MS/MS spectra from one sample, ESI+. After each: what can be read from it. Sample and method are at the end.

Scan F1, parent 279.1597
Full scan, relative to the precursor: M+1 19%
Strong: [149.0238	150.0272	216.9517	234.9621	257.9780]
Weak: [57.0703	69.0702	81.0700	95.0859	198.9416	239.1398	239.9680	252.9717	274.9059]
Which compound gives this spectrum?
Ion formula probably C16H23O4+. Much of the strong signal is not assigned to this ion. tR 12.7 min. Energy setting: 40.

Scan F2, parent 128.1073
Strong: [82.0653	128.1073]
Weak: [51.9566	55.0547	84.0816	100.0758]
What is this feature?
Ion C7H14NO+, likely [M+H]+ of C7H13NO; structure open. The spectrum may be mixed. tR 12.7 min. Energy setting: 40.
Assigned peaks: 128.1073 C7H14NO+ (precursor); 100.0758 C5H10NO+ (C2H4 lost); 84.0816 C5H10N+ (C2H4O lost); 82.0653 C5H8N+ (C2H6O lost); 55.0547 C4H7+ (C3H7NO lost)
Ranked candidates for C7H13NO [M+H]+: 0.20 1-ethylpiperidin-2-one, CCN1CCCCC1=O; 0.80 not listed

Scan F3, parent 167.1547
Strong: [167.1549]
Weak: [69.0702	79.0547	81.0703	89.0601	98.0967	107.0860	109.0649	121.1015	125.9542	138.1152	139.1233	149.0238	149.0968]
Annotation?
Composition C10H19N2+; not identified further. tR 12.7 min. Energy setting: 40.
Assigned peaks: 167.1549 C10H19N2+ (precursor); 139.1233 C8H15N2+ (C2H4 lost); 121.1015 C9H13+ (CH6N2 lost); 107.0860 C8H11+ (C2H8N2 lost); 98.0967 C6H12N+ (C4H7N lost); 81.0703 C6H9+ (C4H10N2 lost); 79.0547 C6H7+ (C4H12N2 lost); 69.0702 C5H9+ (C5H10N2 lost)

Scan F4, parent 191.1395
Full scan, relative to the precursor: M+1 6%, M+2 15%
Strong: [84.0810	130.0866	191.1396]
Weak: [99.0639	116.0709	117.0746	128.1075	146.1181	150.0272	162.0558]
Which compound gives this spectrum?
[M+H]+ of C8H18N2O3, probably 2-amino-6-(2-hydroxyethylamino)hexanoic acid, NC(CCCCNCCO)C(=O)O. Likely class: Carboxylic acids and derivatives. tR 12.7 min. Energy setting: 40.
Assigned peaks: 191.1396 C8H19N2O3+ (precursor); 146.1181 C7H16NO2+ (CH3NO lost); 130.0866 C6H12NO2+ (*CCCCC(N)C(=O)O); 128.1075 C7H14NO+ (CH5NO2 lost); 84.0810 C5H10N+ (C3H9NO3 lost)
Ranked candidates for C8H18N2O3 [M+H]+: 0.74 2-amino-6-(2-hydroxyethylamino)hexanoic acid, NC(CCCCNCCO)C(=O)O; 0.26 not listed

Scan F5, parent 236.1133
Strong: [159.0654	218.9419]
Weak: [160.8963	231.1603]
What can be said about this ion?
Ion formula probably C9H18NO6+. tR 12.7 min. Energy setting: 40.

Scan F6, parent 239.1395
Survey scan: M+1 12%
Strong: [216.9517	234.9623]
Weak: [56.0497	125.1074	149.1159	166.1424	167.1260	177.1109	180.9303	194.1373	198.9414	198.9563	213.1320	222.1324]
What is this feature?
Ion formula probably C12H19N2O3+. Another ion of the same compound would help confirm this. Much of the strong signal is not assigned to this ion. tR 12.7 min. Energy setting: 40.

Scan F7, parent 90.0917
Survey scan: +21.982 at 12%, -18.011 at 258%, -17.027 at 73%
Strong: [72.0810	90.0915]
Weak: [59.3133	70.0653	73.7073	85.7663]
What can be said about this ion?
Tentatively Dimethylethanolamine, CN(C)CCO or a related isomer (C4H11NO, [M+H]+). Likely class: Organonitrogen compounds. tR 12.8 min. Energy setting: 40.
Assigned peaks: 90.0915 C4H12NO+ (precursor); 72.0810 C4H10N+ (H2O lost)
Ranked candidates for C4H11NO [M+H]+: 0.45 Dimethylethanolamine, CN(C)CCO; 0.55 not listed

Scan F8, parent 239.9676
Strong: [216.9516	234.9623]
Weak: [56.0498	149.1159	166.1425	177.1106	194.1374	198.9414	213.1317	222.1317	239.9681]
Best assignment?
Reads as inorganic or metal-containing ion. The spectrum may be mixed. tR 12.8 min. Energy setting: 40.

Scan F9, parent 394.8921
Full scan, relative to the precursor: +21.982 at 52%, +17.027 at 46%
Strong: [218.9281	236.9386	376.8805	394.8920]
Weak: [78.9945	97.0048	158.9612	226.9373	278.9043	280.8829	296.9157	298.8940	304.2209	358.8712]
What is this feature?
Reads as inorganic or metal-containing ion. tR 12.8 min. Energy setting: 40.

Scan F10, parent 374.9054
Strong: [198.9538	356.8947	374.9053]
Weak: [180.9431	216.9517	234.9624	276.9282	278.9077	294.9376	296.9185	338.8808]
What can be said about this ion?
Reads as inorganic or metal-containing ion. The spectrum may be mixed. tR 12.8 min. Energy setting: 40.

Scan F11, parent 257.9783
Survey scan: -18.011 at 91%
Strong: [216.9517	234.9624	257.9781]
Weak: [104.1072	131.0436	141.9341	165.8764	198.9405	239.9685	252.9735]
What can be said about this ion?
Reads as inorganic or metal-containing ion. tR 12.8 min. Energy setting: 40.

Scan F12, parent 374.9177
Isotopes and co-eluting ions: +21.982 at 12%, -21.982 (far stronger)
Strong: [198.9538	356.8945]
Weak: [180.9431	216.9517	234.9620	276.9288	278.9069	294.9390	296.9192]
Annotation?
Reads as inorganic or metal-containing ion. tR 12.8 min. Energy setting: 40.

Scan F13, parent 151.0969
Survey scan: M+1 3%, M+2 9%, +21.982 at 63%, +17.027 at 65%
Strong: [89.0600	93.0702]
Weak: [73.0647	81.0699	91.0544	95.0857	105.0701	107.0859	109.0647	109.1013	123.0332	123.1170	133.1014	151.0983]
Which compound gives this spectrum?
Ion C6H15O4+, likely [M+H]+ of C6H14O4; structure open. tR 12.8 min. Energy setting: 40.

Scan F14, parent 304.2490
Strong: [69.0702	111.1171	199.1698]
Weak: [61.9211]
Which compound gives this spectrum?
Likely 2,2,4-Trimethyl-1,3-pentadienol diisobutyrate, CC(C)C(=O)OCC(C)(C)C(OC(=O)C(C)C)C(C)C or a close isomer (C16H30O4, [M+NH4]+). Likely class: Carboxylic acids and derivatives. tR 12.8 min. Energy setting: 40.
Assigned peaks: 199.1698 C12H23O2+ (C4H11NO2 lost); 111.1171 C8H15+ (C8H19NO4 lost); 69.0702 C5H9+
Ranked candidates for C16H30O4 [M+NH4]+: 0.45 2,2,4-Trimethyl-1,3-pentadienol diisobutyrate, CC(C)C(=O)OCC(C)(C)C(OC(=O)C(C)C)C(C)C; 0.55 not listed

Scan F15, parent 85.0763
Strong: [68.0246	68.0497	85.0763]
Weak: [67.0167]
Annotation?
Composition C4H9N2+; not identified further. Possibly formed in the source. tR 12.8 min. Energy setting: 40.

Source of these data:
Acquired on: Thermo Q Exactive HF-X Orbitrap
Study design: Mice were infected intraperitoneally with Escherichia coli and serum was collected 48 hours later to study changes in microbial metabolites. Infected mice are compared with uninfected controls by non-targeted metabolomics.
Sample metadata: run type: pooled QC; method: positive ion data-dependent MS/MS; material: Blood (serum); chromatography: HILIC; SeQuant ZIC- pHILIC (150 x 2.1mm,5um)
Study: Aromatic Microbial Metabolite Hippuric Acid Potentiates Pro-Inflammatory Responses in Macrophages through TLR-MyD88 Signaling and Lipid Remodeling - Non-targeted metabolomics of C57BL/6 mice infected with Escherichia coli
